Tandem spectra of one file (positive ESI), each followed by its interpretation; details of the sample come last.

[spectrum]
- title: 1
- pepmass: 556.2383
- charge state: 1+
> 91.0543 12 C7H7+
> 119.0492 28 C8H7O+
> 131.0490 23 C9H7O+
> 133.0649 8 C9H9O+
> 137.0597 100 C8H9O2+
> 147.0440 15 C9H7O2+
> 149.0599 7 C9H9O2+
> 151.0754 29 C9H11O2+
> 161.0598 38 C10H9O2+
> 162.0672 11 C10H10O2+•
> 163.0754 23 C10H11O2+
> 175.0754 31 C11H11O2+
> 179.0702 22 C10H11O3+
> 187.0750 21 C12H11O2+
> 189.0912 8 C12H13O2+
> 193.0859 9 C11H13O3+
> 205.0858 15 C12H13O3+
> 279.1021 7 C18H15O3+
> 309.1118 16
> 311.1278 13
> 323.1289 7
> 341.1383 9
Interpretation: [M+NH4]+ of C26H34O12; a weak lead is COc1cc(C(OC2OC(CO)C(O)C(O)C2O)C(CO)Oc2ccc(C=CCO)cc2OC)ccc1O or something close to it. Confidence 0.53. It comes off at 2.2 min.
Chance of each structure for C26H34O12 [M+NH4]+: Citrusin A, COc1cc(C=CCO)ccc1OC(CO)C(O)c1ccc(OC2OC(CO)C(O)C(O)C2O)c(OC)c1 0.30 | COc1ccc(C(OC2OC(CO)C(O)C(O)C2O)C(CO)Oc2ccc(C=CCO)cc2OC)cc1O 0.13 | COc1cc(C(OC2OC(CO)C(O)C(O)C2O)C(CO)Oc2ccc(C=CCO)cc2OC)ccc1O 0.11 | COc1cc(C(O)C(CO)Oc2ccc(C=CCOC3OC(CO)C(O)C(O)C3O)cc2OC)ccc1O 0.07 | COc1cc(C(O)C(COC2OC(CO)C(O)C(O)C2O)Oc2ccc(C=CCO)cc2OC)ccc1O 0.07 | none of these 0.32

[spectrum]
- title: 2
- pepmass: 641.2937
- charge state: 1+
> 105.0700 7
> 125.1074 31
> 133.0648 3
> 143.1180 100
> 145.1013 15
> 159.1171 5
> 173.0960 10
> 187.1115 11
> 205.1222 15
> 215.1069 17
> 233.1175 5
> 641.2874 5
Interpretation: By mass alone: 145.1013 C11H13+, 143.1180 C7H15N2O+, 125.1074 C7H13N2+, 105.0700 C8H9+. Ranked ion formulas (unconfirmed): C30H45N2O13+, score 0.14. It comes off at 3.0 min.

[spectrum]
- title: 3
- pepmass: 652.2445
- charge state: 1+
> 105.0701 31 C8H9+
> 119.0522 4
> 121.0649 9 C8H9O+
> 121.0902 4
> 131.0859 5 C10H11+
> 133.0650 8 C9H9O+
> 145.1013 33 C11H13+
> 157.9877 4
> 159.1168 19 C12H15+
> 162.0209 4
> 169.1021 5 C13H13+
> 173.0960 45 C12H13O+
> 187.1115 33 C13H15O+
> 189.1266 5 C13H17O+
> 197.0963 7 C14H13O+
> 205.1224 78 C13H17O2+
> 215.1067 100 C14H15O2+
> 233.1180 48 C14H17O3+
> 234.0734 4
> 337.1285 10 C17H21O7+
Interpretation: Likely formula C27H38O17 ([M+NH4]+, ion C27H42NO17+). Confidence 0.78. It comes off at 3.0 min.

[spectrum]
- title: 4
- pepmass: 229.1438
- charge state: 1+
> 81.0701 15 C6H9+
> 91.0544 4 C7H7+
> 95.0855 4 C7H11+
> 109.1014 100 C8H13+
> 119.0860 5 C9H11+
> 153.1608 3
> 155.1069 7 C9H15O2+ loss of C3H6O2
> 156.1382 17
> 157.1420 38
> 173.1173 32 C9H17O3+ loss of C3H4O
> 183.1494 6
> 184.1531 44
> 196.1777 4
> 229.1433 31 precursor
Interpretation: Best ion formula, uncertain: C12H21O4+. Confidence 0.60. It comes off at 2.8 min.

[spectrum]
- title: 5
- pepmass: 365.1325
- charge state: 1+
> 107.0855 3
> 245.0923 34 C13H13N2O3+
> 245.1155 4
> 259.1075 9 C14H15N2O3+
> 263.1027 19 C13H15N2O4+
> 287.1023 27 C15H15N2O4+ loss of C2H6O3
> 291.0971 11 C14H15N2O5+ loss of C3H6O2
> 305.1130 100 C15H17N2O5+ loss of C2H4O2
> 315.0978 4
> 323.1228 24 C15H19N2O6+ loss of C2H2O
> 333.1075 15 C16H17N2O6+ loss of CH4O
> 365.1338 64 precursor
Interpretation: Best ion formula, uncertain: C17H21N2O7+. A better scan would help confirm this. Confidence 0.73. It comes off at 2.4 min.

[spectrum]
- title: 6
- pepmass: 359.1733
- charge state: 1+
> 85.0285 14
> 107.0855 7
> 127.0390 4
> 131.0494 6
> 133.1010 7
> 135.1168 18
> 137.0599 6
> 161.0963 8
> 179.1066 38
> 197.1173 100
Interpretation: By mass alone: 135.1168 C10H15+, 133.1010 C10H13+, 107.0855 C8H11+, 85.0285 C4H5O2+. It comes off at 2.0 min.

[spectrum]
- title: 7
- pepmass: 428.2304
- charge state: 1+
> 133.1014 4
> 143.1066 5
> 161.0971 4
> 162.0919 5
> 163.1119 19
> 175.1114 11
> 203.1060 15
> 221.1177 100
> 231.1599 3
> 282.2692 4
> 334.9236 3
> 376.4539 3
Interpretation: By mass alone: 163.1119 C11H15O+. Ranked ion formulas (unconfirmed): C21H34NO8+, score 0.08. It comes off at 2.4 min.

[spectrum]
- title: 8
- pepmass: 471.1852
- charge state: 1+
> 87.0443 14 C4H7O2+
> 93.0702 3
> 97.0284 3
> 109.0649 14 C7H9O+
> 121.0648 19 C8H9O+
> 127.0388 8 C6H7O3+
> 137.0962 76 C9H13O+
> 149.0958 7 C10H13O+
> 177.1275 3
> 205.1219 4 C13H17O2+
> 223.1330 100 C13H19O3+
> 427.1926 14
> 471.1848 13 precursor
Interpretation: Best ion formula, uncertain: C22H31O11+. Confidence 0.78. It comes off at 2.5 min.

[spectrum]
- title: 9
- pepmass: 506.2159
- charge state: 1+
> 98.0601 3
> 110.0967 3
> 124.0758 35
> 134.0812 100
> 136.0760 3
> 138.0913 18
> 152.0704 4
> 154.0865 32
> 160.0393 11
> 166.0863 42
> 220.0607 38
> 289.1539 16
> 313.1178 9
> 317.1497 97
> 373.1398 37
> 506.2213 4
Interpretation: By mass alone: 154.0865 C8H12NO2+, 134.0812 C5H12NO3+, 124.0758 C7H10NO+. It comes off at 2.3 min.

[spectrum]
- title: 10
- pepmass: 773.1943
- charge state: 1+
> 137.0239 23 C7H5O3+
> 153.0184 17 C7H5O4+
> 163.0394 13 C9H7O3+
> 177.0187 21 C9H5O4+
> 191.0343 16 C10H7O4+
> 195.0286 42 C9H7O5+
> 207.0280 10 C10H7O5+
> 219.0291 59 C11H7O5+
> 231.0301 6 C12H7O5+
> 231.0651 51 C13H11O4+
> 249.0381 7
> 261.0386 31 C13H9O6+
> 267.0658 7 C16H11O4+
> 279.0496 7 C13H11O7+
> 295.0597 100 C17H11O5+
> 297.0797 24
> 299.0552 13 C16H11O6+
> 313.0705 32 C17H13O6+
> 323.0550 28 C18H11O6+
> 329.0653 25 C17H13O7+
> 337.0698 28 C19H13O6+
> 353.0663 13 C19H13O7+
Interpretation: Likely formula C36H36O19 ([M+H]+, ion C36H37O19+). Confidence 0.79. It comes off at 2.0 min.

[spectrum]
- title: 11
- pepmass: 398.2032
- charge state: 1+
> 81.0336 5 C5H5O+
> 85.0286 100 C4H5O2+
> 87.0443 7 C4H7O2+
> 97.0284 77 C5H5O2+
> 99.0445 4 C5H7O2+
> 109.0284 16 C6H5O2+
> 111.0811 5 C7H11O+
> 115.0392 47 C5H7O3+
> 127.0390 69 C6H7O3+
> 133.0494 58 C5H9O4+
> 145.0496 94 C6H9O4+
> 150.0763 6 C5H12NO4+
> 163.0602 23 C6H11O5+
> 183.1011 4 C10H15O3+
> 201.1124 5 C10H17O4+
> 218.1186 9 C13H16NO2+
> 223.0611 4
> 236.1279 9 C13H18NO3+
> 241.0709 8
> 259.0810 7
> 295.1018 5 C11H19O9+
> 331.9206 4
Interpretation: [M+NH4]+ of C16H28O10; a weak lead is C=C(C)CCOC1OC(COC2OCC(O)C(O)C2O)C(O)C(O)C1O or something close to it. Class: Fatty Acyls. Confidence 0.52. It comes off at 1.8 min.
Chance of each structure for C16H28O10 [M+NH4]+: C=C(C)CCOC1OC(COC2OCC(O)C(O)C2O)C(O)C(O)C1O 0.08 | C=C(C)CCOC1OC(COC2OC(CO)C(O)C2O)C(O)C(O)C1O 0.05 | CCC=CCOC1OC(COC2OCC(O)C(O)C2O)C(O)C(O)C1O 0.05 | none of these 0.82

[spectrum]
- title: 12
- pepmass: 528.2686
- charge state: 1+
> 86.0966 24 C5H12N+
> 87.0442 3
> 109.1013 4 C8H13+
> 120.0655 11 C4H10NO3+
> 124.1121 4
> 166.1222 3
> 170.0566 3
> 170.1182 3
> 256.1542 27 C13H22NO4+
> 258.1704 7 C13H24NO4+
> 266.0886 3
> 266.1135 7
> 274.1645 27 C13H24NO5+
> 291.1467 3
> 292.1754 9 C13H26NO6+
> 319.1393 3
> 330.1900 4
> 348.2021 71 C16H30NO7+
> 366.2126 100 C16H32NO8+
> 366.2587 4
> 379.1737 13 C20H27O7+
Interpretation: Likely formula C22H41NO13 ([M+H]+, ion C22H42NO13+). Confidence 0.83. It comes off at 2.1 min.

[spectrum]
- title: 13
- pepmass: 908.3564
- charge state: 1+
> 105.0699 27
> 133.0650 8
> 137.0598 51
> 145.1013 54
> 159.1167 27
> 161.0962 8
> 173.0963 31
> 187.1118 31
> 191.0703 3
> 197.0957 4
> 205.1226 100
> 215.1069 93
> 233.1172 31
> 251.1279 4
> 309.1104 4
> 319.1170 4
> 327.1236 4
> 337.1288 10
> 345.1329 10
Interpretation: By mass alone: 159.1167 C12H15+, 145.1013 C11H13+, 105.0699 C8H9+. It comes off at 3.1 min.

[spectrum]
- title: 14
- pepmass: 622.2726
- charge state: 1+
> 105.0698 19 C8H9+
> 133.0649 10 C9H9O+
> 145.1014 34 C11H13+
> 159.1169 11 C12H15+
> 161.0966 4 C11H13O+
> 169.1014 3
> 173.0963 44 C12H13O+
> 187.1116 26 C13H15O+
> 189.1272 8 C13H17O+
> 197.0965 8 C14H13O+
> 205.1224 69 C13H17O2+
> 215.1070 100 C14H15O2+
> 233.1172 34 C14H17O3+
> 337.1277 8 C17H21O7+
> 355.1386 4 C17H23O8+
Interpretation: Best ion formula, uncertain: C27H44NO15+. Confidence 0.51. It comes off at 3.0 min.

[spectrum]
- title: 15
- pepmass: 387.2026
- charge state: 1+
> 81.0699 14 C6H9+
> 85.0286 66 C4H5O2+
> 105.0698 3
> 109.1011 13 C8H13+
> 119.0857 4
> 121.1013 4 C9H13+
> 123.1168 100 C9H15+
> 125.0597 4 C7H9O2+
> 145.1019 4 C11H13+
> 147.1169 14 C11H15+
> 149.0963 10 C10H13O+
> 161.1332 3
> 189.1272 15 C13H17O+
> 207.1378 45 C13H19O2+
> 225.1104 4
> 225.1481 12 C13H21O3+
> 387.2014 8 precursor
Interpretation: Likely formula C19H30O8 ([M+H]+, ion C19H31O8+). Confidence 0.90. It comes off at 1.9 min.
Chance of each structure for C19H30O8 [M+H]+: CC(=O)C=C(O)C1=C(C)CC(OC2OC(CO)C(O)C(O)C2O)CC1(C)C 0.32 | CC(=O)C=CC12OC1(C)CC(OC1OC(CO)C(O)C(O)C1O)CC2(C)C 0.11 | Citroside A, CC(=O)C=C=C1C(C)(C)CC(O)CC1(C)OC1OC(CO)C(O)C(O)C1O 0.04 | none of these 0.53

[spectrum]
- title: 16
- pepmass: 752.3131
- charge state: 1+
> 91.0542 5 C7H7+
> 103.0543 18 C8H7+
> 105.0701 16 C8H9+
> 119.0495 6 C8H7O+
> 131.0491 100 C9H7O+
> 133.0288 6 C8H5O2+
> 133.0648 16 C9H9O+
> 137.0596 30 C8H9O2+
> 147.0439 8 C9H7O2+
> 149.0602 5 C9H9O2+
> 151.0753 10 C9H11O2+
> 161.0601 62 C10H9O2+
> 163.0751 55 C10H11O2+
> 175.0755 21 C11H11O2+
> 177.0545 5 C10H9O3+
> 187.0753 47 C12H11O2+
> 205.0869 5 C12H13O3+
> 217.0863 9 C13H13O3+
> 309.1113 21 C19H17O4+
> 311.1270 10 C19H19O4+
> 323.1278 5 C20H19O4+
> 327.1232 33 C19H19O5+
Interpretation: Likely formula C36H46O16 ([M+NH4]+, ion C36H50NO16+). Class: Lignan glycosides. Confidence 0.89. It comes off at 2.3 min.

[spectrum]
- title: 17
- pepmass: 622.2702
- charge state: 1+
> 97.0648 3
> 105.0700 20 C8H9+
> 107.0492 5 C7H7O+
> 121.0648 24 C8H9O+
> 125.0600 6 C7H9O2+
> 133.0650 17 C9H9O+
> 133.1016 3
> 143.0699 3
> 145.1011 38 C11H13+
> 159.0801 5 C11H11O+
> 159.1175 17 C12H15+
> 161.0960 4 C11H13O+
> 169.1013 6 C13H13+
> 173.0962 85 C12H13O+
> 187.1121 45 C13H15O+
> 197.0961 16 C14H13O+
> 205.1220 28 C13H17O2+
> 215.1068 100 C14H15O2+
> 233.1176 63 C14H17O3+
> 337.1277 10 C17H21O7+
> 355.1409 18
Interpretation: Best ion formula, uncertain: C27H44NO15+. Confidence 0.51. It comes off at 3.1 min.

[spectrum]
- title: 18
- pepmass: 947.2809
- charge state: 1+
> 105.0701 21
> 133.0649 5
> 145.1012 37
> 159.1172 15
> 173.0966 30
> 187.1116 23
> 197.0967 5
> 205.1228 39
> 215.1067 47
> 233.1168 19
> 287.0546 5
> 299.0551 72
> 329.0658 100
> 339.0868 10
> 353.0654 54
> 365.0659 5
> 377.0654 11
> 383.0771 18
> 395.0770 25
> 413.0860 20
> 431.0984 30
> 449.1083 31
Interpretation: By mass alone: 159.1172 C12H15+, 145.1012 C11H13+, 105.0701 C8H9+. It comes off at 3.0 min.

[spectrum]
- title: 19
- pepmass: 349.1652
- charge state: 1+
> 91.0542 6 C7H7+
> 93.0700 12 C7H9+
> 99.0444 4
> 105.0700 21 C8H9+
> 107.0854 13 C8H11+
> 117.0701 11 C9H9+
> 119.0860 4 C9H11+
> 129.0699 3
> 130.0781 4
> 131.0856 15 C10H11+
> 133.1016 7 C10H13+
> 143.0855 30 C11H11+
> 145.1013 100 C11H13+
> 156.0933 3
> 157.1015 42 C12H13+
> 171.1162 11 C13H15+
> 183.1163 5 C14H15+
> 185.1324 68 C14H17+
> 199.1478 22 C15H19+
> 227.1441 7 C16H19O+
> 245.1536 42 C16H21O2+
> 349.1646 13 precursor
Interpretation: Best ion formula, uncertain: C19H25O6+. Confidence 0.51. It comes off at 3.1 min.

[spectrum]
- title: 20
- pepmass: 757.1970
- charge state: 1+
> 117.0340 4
> 135.0442 6 C8H7O2+
> 145.0286 8 C9H5O2+
> 147.0444 13 C9H7O2+
> 163.0391 100 C9H7O3+
> 184.0735 9
> 271.0599 7 C15H11O5+
> 283.0599 50 C16H11O5+
> 295.0598 6 C17H11O5+
> 299.0553 4 C16H11O6+
> 309.0754 8 C18H13O5+
> 313.0705 96 C17H13O6+
> 323.0923 8 C19H15O5+
> 329.0663 5 C17H13O7+
> 337.0705 35 C19H13O6+
> 349.0685 6
> 361.0707 7 C21H13O6+
> 367.0819 19 C20H15O7+
> 379.0820 16 C21H15O7+
> 397.0915 13 C21H17O8+
> 415.1021 19 C21H19O9+
> 433.1127 18 C21H21O10+
Interpretation: [M+H]+ of C36H36O18; a weak lead is O=C(C=Cc1ccc(O)c(O)c1)OCC1OC(OC2C(c3c(O)cc4oc(-c5ccc(O)cc5)cc(=O)c4c3O)OC(CO)C(O)C2O)C(O)C(O)C1O or something close to it. Confidence 0.53. It comes off at 2.6 min.
Chance of each structure for C36H36O18 [M+H]+: O=C(C=Cc1ccc(O)c(O)c1)OCC1OC(OC2C(c3c(O)cc4oc(-c5ccc(O)cc5)cc(=O)c4c3O)OC(CO)C(O)C2O)C(O)C(O)C1O 0.23 | Isovitexin 7-O-(6'''-caffeoyl)-glucopyranoside, O=C(C=Cc1ccc(O)c(O)c1)OCC1OC(Oc2cc3oc(-c4ccc(O)cc4)cc(=O)c3c(O)c2C2OC(CO)C(O)C(O)C2O)C(O)C(O)C1O 0.08 | none of these 0.69

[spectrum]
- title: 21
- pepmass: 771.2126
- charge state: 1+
> 117.0333 5 C8H5O+
> 145.0283 32 C9H5O2+
> 177.0547 100 C10H9O3+
> 271.0598 5 C15H11O5+
> 283.0599 37 C16H11O5+
> 295.0600 5 C17H11O5+
> 309.0750 7 C18H13O5+
> 313.0702 83 C17H13O6+
> 337.0705 27 C19H13O6+
> 349.0711 5 C20H13O6+
> 361.0714 5 C21H13O6+
> 367.0811 17 C20H15O7+
> 379.0799 13 C21H15O7+
> 397.0916 13 C21H17O8+
> 415.1023 14 C21H19O9+
> 433.1132 17 C21H21O10+
Interpretation: Best ion formula, uncertain: C37H39O18+. A better scan would help confirm this. Confidence 0.80. It comes off at 2.8 min.

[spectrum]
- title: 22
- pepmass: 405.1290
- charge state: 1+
> 136.0755 12 C8H10NO+
> 225.0662 5 C13H9N2O2+
> 239.0805 3
> 245.1284 31 C14H17N2O2+
> 267.0758 4 C15H11N2O3+
> 271.1080 6 C15H15N2O3+
> 281.0912 4
> 285.0854 4
> 289.1187 10 C15H17N2O4+
> 299.1024 31 C16H15N2O4+
> 309.0865 26 C17H13N2O4+ loss of C2H8O4
> 311.1012 12 C17H15N2O4+ loss of C2H6O4
> 327.0975 72 C17H15N2O5+ loss of C2H6O3
> 329.1150 11 C17H17N2O5+ loss of C2H4O3
> 337.0834 3
> 345.1079 80 C17H17N2O6+ loss of C2H4O2
> 355.0910 10 C18H15N2O6+ loss of CH6O2
> 373.1029 100 C18H17N2O7+ loss of CH4O
> 405.1328 6 precursor
Interpretation: Likely formula C19H20N2O8 ([M+H]+, ion C19H21N2O8+). Confidence 0.86. It comes off at 2.7 min.

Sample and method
Organism or sample type: Cucumis melo
MS platform: Q Exactive
Study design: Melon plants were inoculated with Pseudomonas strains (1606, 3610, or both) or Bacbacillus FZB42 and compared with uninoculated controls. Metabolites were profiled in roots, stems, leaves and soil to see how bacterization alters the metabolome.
Treatment: Bacillus FZB42
Material: leaf 4
Title: bacterized plants
